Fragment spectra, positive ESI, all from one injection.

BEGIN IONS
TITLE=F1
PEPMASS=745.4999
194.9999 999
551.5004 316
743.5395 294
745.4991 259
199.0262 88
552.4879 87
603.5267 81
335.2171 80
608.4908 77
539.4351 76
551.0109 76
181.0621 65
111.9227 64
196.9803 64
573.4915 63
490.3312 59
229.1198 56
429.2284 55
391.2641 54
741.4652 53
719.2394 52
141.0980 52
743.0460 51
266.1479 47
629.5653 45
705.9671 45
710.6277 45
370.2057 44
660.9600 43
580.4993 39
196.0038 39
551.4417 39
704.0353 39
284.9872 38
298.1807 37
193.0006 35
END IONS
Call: Ion C38H75NaO10P+, likely [M+Na]+ of C38H75O10P; structure open. Confidence 0.80. Observed at 10.7 min.
Annotated peaks: 745.4991 precursor | 573.4915 C37H65O4+ (loss of CH10NaO6P) | 429.2284 C18H38O9P+ | 335.2171 C18H32NaO4+

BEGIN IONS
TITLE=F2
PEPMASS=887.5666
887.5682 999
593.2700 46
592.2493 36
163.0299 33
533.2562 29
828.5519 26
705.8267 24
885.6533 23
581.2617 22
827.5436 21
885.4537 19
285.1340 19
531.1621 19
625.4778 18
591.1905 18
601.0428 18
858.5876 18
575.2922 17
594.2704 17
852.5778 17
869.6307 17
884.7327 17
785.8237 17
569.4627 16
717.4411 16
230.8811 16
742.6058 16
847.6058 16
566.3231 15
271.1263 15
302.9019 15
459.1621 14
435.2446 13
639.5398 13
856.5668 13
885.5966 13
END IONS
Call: Losses from the precursor: C2H4O2 to 827.5436. Observed at 10.9 min.

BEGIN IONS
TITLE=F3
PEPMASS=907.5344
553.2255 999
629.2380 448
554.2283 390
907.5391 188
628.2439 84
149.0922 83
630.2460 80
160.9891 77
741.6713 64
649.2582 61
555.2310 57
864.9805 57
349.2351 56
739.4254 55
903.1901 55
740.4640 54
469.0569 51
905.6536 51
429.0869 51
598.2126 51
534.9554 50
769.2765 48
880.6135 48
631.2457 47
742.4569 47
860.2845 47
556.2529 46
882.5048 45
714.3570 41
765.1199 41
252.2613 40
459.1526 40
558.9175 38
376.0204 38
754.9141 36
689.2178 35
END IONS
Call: Best ion formula, uncertain: C55H72N4NaO6+. This scan alone may not settle the call. Confidence 0.71. Observed at 11.4 min.
Candidates for C55H72N4O6 [M+Na]+, with the chance of each: 15% Pheophytin-b, C=Cc1c(C)c2cc3nc(c4c5[nH]c(cc6nc(cc1[nH]2)C(C=O)=C6CC)c(C)c5C(=O)C4C(=O)OC)C(CCC(=O)OCC=C(C)CCCC(C)CCCC(C)CCCC(C)C)C3C | 3% C=CC1=C(C)C2=NC1=CC1=NC(=CC3=NC4=C(C5=NC(=C2)C(C)C5CC(O)C(=O)OCC=C(C)CCCC(C)CCCC(C)CCCC(C)C)C(C(=O)OC)C(=O)C4=C3C)C(CC)=C1C | 82% none of these
Annotated peaks: 907.5391 precursor | 649.2582 C41H38NaO6+ | 149.0922 C5H13N2O3+

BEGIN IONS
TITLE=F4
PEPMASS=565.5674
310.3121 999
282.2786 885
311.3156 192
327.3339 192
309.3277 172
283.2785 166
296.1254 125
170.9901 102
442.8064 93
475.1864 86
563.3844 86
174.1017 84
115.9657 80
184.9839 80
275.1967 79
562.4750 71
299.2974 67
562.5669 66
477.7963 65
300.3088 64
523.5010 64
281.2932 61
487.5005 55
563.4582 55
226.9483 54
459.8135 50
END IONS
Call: Best ion formula, uncertain: C36H73N2O2+. Confidence 0.82. Observed at 11.5 min.
Candidates for C36H72N2O2 [M+H]+, with the chance of each: 18% N-[2-(hexadecanoylamino)ethyl]octadecanamide, CCCCCCCCCCCCCCCCCC(=O)NCCNC(=O)CCCCCCCCCCCCCCC | 10% N-[4-(hexadecanoylamino)butyl]hexadecanamide, CCCCCCCCCCCCCCCC(=O)NCCCCNC(=O)CCCCCCCCCCCCCCC | 72% none of these
Annotated peaks: 487.5005 C33H63N2+ (loss of C3H10O2) | 310.3121 C20H40NO+ | 309.3277 C20H41N2+ | 282.2786 C18H36NO+ | 281.2932 C18H37N2+

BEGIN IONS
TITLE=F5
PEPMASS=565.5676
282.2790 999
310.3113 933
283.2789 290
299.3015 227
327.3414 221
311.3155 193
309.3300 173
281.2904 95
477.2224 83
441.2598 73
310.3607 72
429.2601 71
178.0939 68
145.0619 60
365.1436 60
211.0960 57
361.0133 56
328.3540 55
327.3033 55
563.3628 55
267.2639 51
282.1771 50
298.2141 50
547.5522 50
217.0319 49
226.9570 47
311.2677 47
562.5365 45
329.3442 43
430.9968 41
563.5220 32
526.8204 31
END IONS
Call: Ion C36H73N2O2+, likely [M+H]+ of C36H72N2O2; structure open. Confidence 0.78. Observed at 11.5 min.
Candidates for C36H72N2O2 [M+H]+, with the chance of each: 29% N-[2-(hexadecanoylamino)ethyl]octadecanamide, CCCCCCCCCCCCCCCCCC(=O)NCCNC(=O)CCCCCCCCCCCCCCC | 10% N-[4-(hexadecanoylamino)butyl]hexadecanamide, CCCCCCCCCCCCCCCC(=O)NCCCCNC(=O)CCCCCCCCCCCCCCC | 61% none of these
Annotated peaks: 547.5522 C36H71N2O+ (loss of H2O) | 327.3033 C19H39N2O2+ | 311.2677 C18H35N2O2+ | 310.3113 C20H40NO+ | 282.2790 C18H36NO+

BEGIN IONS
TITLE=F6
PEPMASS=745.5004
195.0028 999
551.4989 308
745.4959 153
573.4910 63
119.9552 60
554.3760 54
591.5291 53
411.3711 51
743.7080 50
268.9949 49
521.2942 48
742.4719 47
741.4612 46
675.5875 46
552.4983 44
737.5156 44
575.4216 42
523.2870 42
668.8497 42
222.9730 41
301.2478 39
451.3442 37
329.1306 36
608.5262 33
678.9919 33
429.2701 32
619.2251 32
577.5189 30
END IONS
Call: Ion C38H75NaO10P+, likely [M+Na]+ of C38H75O10P; structure open. Confidence 0.81. Observed at 11.7 min.
Annotated peaks: 745.4959 precursor | 575.4216 C35H60O4P+ (loss of C3H15NaO6) | 573.4910 C37H65O4+ (loss of CH10NaO6P) | 195.0028 C3H9NaO6P+

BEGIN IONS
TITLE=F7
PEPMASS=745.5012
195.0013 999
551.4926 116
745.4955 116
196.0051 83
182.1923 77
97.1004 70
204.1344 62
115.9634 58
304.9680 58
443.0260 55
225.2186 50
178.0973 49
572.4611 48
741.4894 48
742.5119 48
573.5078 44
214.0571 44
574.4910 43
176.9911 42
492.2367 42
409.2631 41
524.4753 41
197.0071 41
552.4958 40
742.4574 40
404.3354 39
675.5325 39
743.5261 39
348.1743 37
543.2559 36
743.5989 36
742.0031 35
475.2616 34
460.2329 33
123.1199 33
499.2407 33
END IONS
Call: Best ion formula, uncertain: C38H75NaO10P+. Observed at 11.9 min.

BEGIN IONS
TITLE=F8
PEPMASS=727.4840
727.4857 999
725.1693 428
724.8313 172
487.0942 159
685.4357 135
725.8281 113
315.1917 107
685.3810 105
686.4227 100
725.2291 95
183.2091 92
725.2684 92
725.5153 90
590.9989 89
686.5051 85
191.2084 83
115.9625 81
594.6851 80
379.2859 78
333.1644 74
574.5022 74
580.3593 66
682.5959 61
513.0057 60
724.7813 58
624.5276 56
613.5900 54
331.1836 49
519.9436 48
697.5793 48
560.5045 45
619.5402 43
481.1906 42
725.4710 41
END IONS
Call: Best ion formula, uncertain: C38H73NaO9P+. This ion alone may not settle the call. Observed at 11.9 min.

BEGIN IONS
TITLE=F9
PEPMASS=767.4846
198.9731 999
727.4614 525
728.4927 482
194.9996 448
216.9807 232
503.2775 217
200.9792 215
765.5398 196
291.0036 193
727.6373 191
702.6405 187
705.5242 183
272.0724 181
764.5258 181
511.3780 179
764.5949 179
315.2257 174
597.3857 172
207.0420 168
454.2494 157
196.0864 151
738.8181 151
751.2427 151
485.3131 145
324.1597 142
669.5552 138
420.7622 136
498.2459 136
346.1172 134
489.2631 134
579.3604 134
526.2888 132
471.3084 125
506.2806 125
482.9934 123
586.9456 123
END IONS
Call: Best ion formula, uncertain: C40H73NaO10P+. Observed at 12.0 min.

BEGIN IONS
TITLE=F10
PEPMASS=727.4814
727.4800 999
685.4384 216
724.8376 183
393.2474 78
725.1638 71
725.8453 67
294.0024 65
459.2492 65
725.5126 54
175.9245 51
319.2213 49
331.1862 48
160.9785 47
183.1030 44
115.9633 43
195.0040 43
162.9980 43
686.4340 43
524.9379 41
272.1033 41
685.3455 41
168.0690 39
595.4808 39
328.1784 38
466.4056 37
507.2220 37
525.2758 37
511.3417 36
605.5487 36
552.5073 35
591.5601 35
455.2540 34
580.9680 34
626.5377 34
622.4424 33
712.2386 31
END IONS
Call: Best ion formula, uncertain: C45H69NaO4P+. This ion alone may not settle the call. Observed at 12.0 min.

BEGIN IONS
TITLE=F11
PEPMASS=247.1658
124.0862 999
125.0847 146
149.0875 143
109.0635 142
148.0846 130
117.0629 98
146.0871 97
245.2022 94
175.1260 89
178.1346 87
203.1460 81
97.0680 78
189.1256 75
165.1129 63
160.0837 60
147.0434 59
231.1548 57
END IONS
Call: Best ion formula, uncertain: C12H19N6+. This scan alone may not settle the call. Confidence 0.73. Observed at 12.3 min.
Annotated peaks: 178.1346 C10H16N3+ (loss of C2H3N3) | 165.1129 C8H13N4+ (loss of C4H6N2) | 124.0862 C6H10N3+ (loss of C6H9N3) | 109.0635 C5H7N3+•

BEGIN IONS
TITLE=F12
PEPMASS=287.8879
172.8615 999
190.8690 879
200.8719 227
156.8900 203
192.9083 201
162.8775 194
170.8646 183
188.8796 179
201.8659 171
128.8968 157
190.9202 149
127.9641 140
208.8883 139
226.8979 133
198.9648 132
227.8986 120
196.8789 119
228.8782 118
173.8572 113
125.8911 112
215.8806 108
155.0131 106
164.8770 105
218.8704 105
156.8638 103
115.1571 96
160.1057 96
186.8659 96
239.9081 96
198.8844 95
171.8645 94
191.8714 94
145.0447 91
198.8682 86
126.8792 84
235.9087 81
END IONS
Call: Likely inorganic or metal-containing ion. This scan alone may not settle the call. Confidence 0.77. Observed at 12.5 min.

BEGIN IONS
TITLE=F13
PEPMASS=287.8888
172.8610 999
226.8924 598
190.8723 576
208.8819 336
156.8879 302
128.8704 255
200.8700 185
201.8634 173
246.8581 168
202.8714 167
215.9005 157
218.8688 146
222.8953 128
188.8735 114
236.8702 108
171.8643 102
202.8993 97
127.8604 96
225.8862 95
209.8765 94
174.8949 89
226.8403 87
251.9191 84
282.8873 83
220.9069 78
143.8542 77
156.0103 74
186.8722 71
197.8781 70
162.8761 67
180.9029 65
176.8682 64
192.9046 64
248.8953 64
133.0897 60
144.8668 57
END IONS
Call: Likely inorganic or metal-containing ion. This scan alone may not settle the call. Confidence 0.78. Observed at 12.5 min.

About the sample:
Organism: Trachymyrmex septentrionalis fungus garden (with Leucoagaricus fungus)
Acquired on: maXis
Run details: extract: dichloromethane-methanol 2:1; latitude and longitude as deposited: 34.92 N, 79.35 W; setting: North Carolina (colony collection site); material: fungus garden; health: healthy; method: UPLC C18 reversed phase, maXis Q-TOF, ESI positive
Project: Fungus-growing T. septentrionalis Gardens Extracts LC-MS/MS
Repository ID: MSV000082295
